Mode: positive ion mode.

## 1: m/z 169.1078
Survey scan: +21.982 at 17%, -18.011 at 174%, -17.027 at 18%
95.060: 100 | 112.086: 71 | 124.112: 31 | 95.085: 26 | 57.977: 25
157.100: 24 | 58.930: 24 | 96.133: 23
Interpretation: Ion formula probably C7H13N4O+. RT 682 s. Collision energy 35.
Peaks:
112.086: C5H10N3+ (C2H3NO lost)
95.060: C5H7N2+ (C2H6N2O lost)

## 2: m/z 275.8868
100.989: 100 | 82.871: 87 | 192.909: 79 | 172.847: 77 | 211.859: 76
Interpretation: Likely inorganic or metal-containing ion. RT 685 s. Collision energy 35.

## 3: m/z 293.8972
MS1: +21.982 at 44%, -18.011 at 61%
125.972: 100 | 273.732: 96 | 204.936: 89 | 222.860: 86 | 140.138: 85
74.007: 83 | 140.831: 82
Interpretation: Likely inorganic or metal-containing ion. RT 683 s. Collision energy 35.

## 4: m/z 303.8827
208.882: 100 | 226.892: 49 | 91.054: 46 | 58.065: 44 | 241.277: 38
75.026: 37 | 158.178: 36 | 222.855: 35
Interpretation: Likely inorganic or metal-containing ion. A better scan would help confirm this. The spectrum may be mixed. RT 900 s. Collision energy 35.

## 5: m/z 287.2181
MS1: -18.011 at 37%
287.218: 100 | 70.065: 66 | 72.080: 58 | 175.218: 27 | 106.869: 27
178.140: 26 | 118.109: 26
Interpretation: Likely formula C12H26N6O2 ([M+H]+, ion C12H27N6O2+). Likely class: Carboxylic acids and derivatives. A better scan would help confirm this. RT 631 s. Collision energy 35.
Peaks:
287.218: C12H27N6O2+ precursor
72.080: C4H10N+
70.065: C4H8N+
Chance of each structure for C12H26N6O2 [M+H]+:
CC(C)C(NC(=O)CN)C(=O)NCCCCN=C(N)N (in silico): 14%
something else: 86%

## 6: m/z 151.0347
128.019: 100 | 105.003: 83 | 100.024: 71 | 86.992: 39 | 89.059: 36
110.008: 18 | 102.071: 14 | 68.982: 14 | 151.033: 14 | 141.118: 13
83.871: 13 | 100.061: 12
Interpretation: Reads as magnesium adduct ion (MgC5H7N2O2+). The spectrum may be mixed. RT 685 s. Collision energy 35.

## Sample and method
Source: Homo sapiens
Instrument: Obitrap ID-X Tribrid
Run details: clinical group: deceased body donor; decomposition stage: Skeletonised; method: HILIC, positive ESI, metabolomics; time: 790 days post-mortem; material: tibial bone
Title: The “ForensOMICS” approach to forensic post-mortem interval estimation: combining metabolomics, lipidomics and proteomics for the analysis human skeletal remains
